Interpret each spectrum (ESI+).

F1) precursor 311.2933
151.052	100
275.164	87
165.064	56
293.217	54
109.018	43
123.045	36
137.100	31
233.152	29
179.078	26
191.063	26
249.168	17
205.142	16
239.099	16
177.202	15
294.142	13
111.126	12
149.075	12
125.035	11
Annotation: Best ion formula, uncertain: C20H39O2+. Much of the strong signal is not assigned to this ion. It comes off at 1096 s.

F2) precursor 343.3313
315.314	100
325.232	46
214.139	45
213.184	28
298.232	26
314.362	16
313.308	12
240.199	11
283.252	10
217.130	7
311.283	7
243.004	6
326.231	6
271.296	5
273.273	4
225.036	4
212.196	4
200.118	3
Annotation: Best ion formula, uncertain: C20H43N2O2+. This scan alone may not settle the call. It comes off at 1003 s.

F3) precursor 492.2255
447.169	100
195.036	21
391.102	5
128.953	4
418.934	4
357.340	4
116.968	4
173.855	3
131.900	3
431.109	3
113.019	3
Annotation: Losses from the precursor: C2H7N to 447.169. Tentative formulas, best first: C22H40NO7P2+ (score 0.11, explains 47%). It comes off at 965 s.

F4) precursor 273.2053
255.174	100
147.117	60	C11H15+
133.101	57	C10H13+
161.132	56	C12H17+
175.148	50	C13H19+ loss of C2H10O4
119.085	44	C9H11+
135.080	38	C9H11O+
135.116	38	C10H15+
121.101	35	C9H13+
219.055	34
95.086	30	C7H11+
191.180	27
201.046	26
217.193	21
128.953	20
105.069	19	C8H9+
189.164	18	C14H21+ loss of CH8O4
123.116	17	C9H15+
Annotation: Best ion formula, uncertain: C15H29O4+. (p = 0.60). It comes off at 981 s.

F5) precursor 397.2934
121.065	100	C8H9O+
165.091	72	C10H13O2+
133.086	39
271.153	33	C14H23O5+
247.205	18	C17H27O+
209.117	15	C12H17O3+
291.232	12	C19H31O2+
147.080	10	C10H11O+
177.113	8
183.101	5	C10H15O3+
93.070	4	C7H9+
307.227	4	C19H31O3+ loss of C4H10O2
341.173	3
Annotation: Tentatively nonoxynol 4, CCCCCCCCCc1ccc(OCCOCCOCCOCCO)cc1 or a related isomer (C23H40O5, [M+H]+). (p = 0.50). It comes off at 1013 s.
Possible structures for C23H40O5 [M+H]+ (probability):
- 8% nonoxynol 4, CCCCCCCCCc1ccc(OCCOCCOCCOCCO)cc1
- 6% CCCCCCC(C)(C)c1ccc(OCCOCCOCCOCCO)cc1
- 86% something else

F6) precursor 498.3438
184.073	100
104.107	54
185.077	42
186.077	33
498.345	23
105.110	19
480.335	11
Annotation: Best ion formula, uncertain: C24H51NO7P+. Likely class: Glycerophospholipids. What was isolated is the M+2 isotope of that ion. (p = 0.86). It comes off at 1059 s.

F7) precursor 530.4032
103.039	100	C4H7O3+
389.265	81
359.205	81	C18H31O7+
133.086	75
530.404	54	C29H56NO7+ precursor
165.091	48	C10H13O2+
291.231	43	C19H31O2+
485.346	33	C27H49O7+ loss of C2H7N
203.179	26	C15H23+
121.065	24	C8H9O+
157.049	24	C7H9O4+
177.112	23
269.226	21	C20H29+
119.085	19	C9H11+
209.117	19	C12H17O3+
247.205	13	C17H27O+
133.101	13	C10H13+
330.278	12
Annotation: C29H56NO7+; most likely C29H52O7 as [M+NH4]+. No structure assigned. (p = 0.71). It comes off at 973 s.
Possible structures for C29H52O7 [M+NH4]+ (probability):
- 7% CCCCCCCCCc1ccc(OCCOCCOCCOCCOCCOCCOCC)cc1
- 3% CCCCCCCCCCCc1ccc(OCCOCCOCCOCCOCCOCCO)cc1 (in silico)
- 3% CC(C)OCCOCCOCCOCCOCCOCCOc1ccc(C(C)(C)CC(C)(C)C)cc1 (in silico)
- 87% something else

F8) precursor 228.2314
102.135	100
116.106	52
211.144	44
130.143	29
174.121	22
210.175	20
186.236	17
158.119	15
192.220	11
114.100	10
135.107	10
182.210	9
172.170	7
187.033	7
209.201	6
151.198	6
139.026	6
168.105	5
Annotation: Best ion formula, uncertain: C14H30NO+. This scan alone may not settle the call. Much of the strong signal is not assigned to this ion. It comes off at 1052 s.

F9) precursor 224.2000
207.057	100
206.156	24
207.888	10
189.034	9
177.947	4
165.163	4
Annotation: Best ion formula, uncertain: C14H26NO+. Much of the strong signal is not assigned to this ion. It comes off at 992 s.

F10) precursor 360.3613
360.362	100	C25H46N+ precursor
119.085	92	C9H11+
240.268	38	C16H34N+
Annotation: Tentatively (4-ethylphenyl)methyl-dimethyl-tetradecylazanium, CCCCCCCCCCCCCC[N+](C)(C)Cc1ccc(CC)cc1 or a related isomer (C25H46N, [M]+). Likely class: Benzene and substituted derivatives. (p = 0.52). It comes off at 1046 s.
Possible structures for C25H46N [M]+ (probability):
- 37% (4-ethylphenyl)methyl-dimethyl-tetradecylazanium, CCCCCCCCCCCCCC[N+](C)(C)Cc1ccc(CC)cc1
- 63% something else

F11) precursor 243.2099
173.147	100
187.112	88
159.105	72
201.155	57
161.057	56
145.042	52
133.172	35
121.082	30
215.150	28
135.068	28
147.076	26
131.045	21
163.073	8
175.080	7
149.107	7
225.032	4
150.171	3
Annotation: The ion is C18H27+. This scan alone may not settle the call. Much of the strong signal is not assigned to this ion. It comes off at 1054 s.

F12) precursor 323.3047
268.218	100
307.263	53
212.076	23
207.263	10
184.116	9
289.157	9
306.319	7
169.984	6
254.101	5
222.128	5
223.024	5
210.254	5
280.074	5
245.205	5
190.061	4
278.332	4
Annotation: The ion is C20H39N2O+. This scan alone may not settle the call. Much of the strong signal is not assigned to this ion. It comes off at 1048 s.

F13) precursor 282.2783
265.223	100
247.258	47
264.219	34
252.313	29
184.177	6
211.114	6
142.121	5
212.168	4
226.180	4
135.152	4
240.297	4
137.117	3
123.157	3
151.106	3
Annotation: Best ion formula, uncertain: C18H36NO+. Much of the strong signal is not assigned to this ion. It comes off at 1019 s.

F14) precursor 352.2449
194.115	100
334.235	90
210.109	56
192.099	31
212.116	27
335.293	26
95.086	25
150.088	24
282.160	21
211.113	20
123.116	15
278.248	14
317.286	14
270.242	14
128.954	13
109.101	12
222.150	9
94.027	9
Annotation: Losses from the precursor: H2O to 334.235. By mass alone: 109.101 C8H13+, 95.086 C7H11+. It comes off at 1038 s.

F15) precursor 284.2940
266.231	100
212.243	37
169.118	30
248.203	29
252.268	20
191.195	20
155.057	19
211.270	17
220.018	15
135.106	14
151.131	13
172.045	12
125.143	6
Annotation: Best ion formula, uncertain: C18H38NO+. It comes off at 1034 s.

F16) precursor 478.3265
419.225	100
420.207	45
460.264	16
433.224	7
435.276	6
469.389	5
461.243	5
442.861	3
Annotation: The ion is C24H49NO6P+. This scan alone may not settle the call. It comes off at 1062 s.

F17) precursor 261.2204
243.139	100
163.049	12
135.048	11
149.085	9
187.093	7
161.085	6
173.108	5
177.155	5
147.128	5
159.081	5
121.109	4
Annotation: The ion is C18H29O+. This scan alone may not settle the call. Much of the strong signal is not assigned to this ion. It comes off at 1045 s.

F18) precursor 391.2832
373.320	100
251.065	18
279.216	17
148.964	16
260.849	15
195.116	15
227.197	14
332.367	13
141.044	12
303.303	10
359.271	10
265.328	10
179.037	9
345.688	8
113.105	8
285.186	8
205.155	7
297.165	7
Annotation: The ion is C24H39O4+. This scan alone may not settle the call. Much of the strong signal is not assigned to this ion. It comes off at 996 s.

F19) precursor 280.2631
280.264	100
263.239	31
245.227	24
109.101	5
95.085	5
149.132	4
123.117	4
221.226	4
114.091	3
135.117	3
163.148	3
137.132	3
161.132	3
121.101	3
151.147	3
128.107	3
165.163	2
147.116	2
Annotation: Best ion formula, uncertain: C18H34NO+. It comes off at 1091 s.

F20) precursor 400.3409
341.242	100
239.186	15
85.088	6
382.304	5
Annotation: The ion is C23H46NO4+. Much of the strong signal is not assigned to this ion. It comes off at 997 s.

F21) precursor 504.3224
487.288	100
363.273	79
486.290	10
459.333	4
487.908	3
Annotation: Best ion formula, uncertain: C29H47NO4P+. This scan alone may not settle the call. It comes off at 1006 s.

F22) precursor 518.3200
146.982	100	C2H5NaO4P+
459.248	82	C21H41NaO7P+ loss of C3H9N
313.273	66	C19H37O3+
518.321	16	C24H50NNaO7P+ precursor
335.256	3
Annotation: A weak lead: LPC 16:0, C24H50NO7P, [M+Na]+. (p = 0.64). It comes off at 994 s.

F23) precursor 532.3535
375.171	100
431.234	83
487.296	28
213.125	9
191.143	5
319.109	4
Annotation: Losses from the precursor: C2H7N to 487.296. Tentative formulas, best first: C31H51NO4P+ (score 0.25, explains 97%). It comes off at 1052 s.

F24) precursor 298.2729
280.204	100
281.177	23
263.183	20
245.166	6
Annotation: Best ion formula, uncertain: C18H36NO2+. Much of the strong signal is not assigned to this ion. It comes off at 968 s.

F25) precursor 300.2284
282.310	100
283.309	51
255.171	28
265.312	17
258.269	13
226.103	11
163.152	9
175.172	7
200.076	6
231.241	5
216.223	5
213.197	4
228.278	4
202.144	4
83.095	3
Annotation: The ion is C18H31NNaO+. Another ion of the same compound would help confirm this. Much of the strong signal is not assigned to this ion. It comes off at 1083 s.

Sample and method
Source: Mus musculus
Acquired on: LTQ Orbitrap Velos
Material: brain cortex
Time: 1 days
Treatment: wild-type West Nile virus
Extract: MPLEx chloroform/methanol, lipid phase
Strain: C57BL/6J
Method: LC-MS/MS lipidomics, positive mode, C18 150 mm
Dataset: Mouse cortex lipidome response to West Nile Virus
